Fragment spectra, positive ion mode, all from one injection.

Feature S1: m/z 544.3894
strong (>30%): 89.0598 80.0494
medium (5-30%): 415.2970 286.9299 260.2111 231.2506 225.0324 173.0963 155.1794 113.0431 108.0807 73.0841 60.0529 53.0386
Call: Low-mass fragments fit 155.1794 C11H23+, 108.0807 C7H10N+, 89.0598 C4H9O2+, 80.0494 C5H6N+, 53.0386 C4H5+. Formula candidates: C35H50N3O2+, score 0.12.

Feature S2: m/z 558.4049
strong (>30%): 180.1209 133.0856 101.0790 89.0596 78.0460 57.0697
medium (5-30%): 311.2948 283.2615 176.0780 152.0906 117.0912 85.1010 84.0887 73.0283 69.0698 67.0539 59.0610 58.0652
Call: Low-mass fragments fit 117.0912 C6H13O2+, 89.0596 C4H9O2+, 85.1010 C6H13+, 73.0283 C3H5O2+, 69.0698 C5H9+, 67.0539 C5H7+, 59.0610 C2H7N2+, 58.0652 C3H8N+, 57.0697 C4H9+.

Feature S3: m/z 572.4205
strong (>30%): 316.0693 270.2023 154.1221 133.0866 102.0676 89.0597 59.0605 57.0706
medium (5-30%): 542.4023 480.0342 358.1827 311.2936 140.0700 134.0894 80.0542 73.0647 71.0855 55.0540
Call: Low-mass fragments fit 133.0866 C6H13O3+, 89.0597 C4H9O2+, 73.0647 C4H9O+, 71.0855 C5H11+, 59.0605 C2H7N2+, 55.0540 C4H7+.
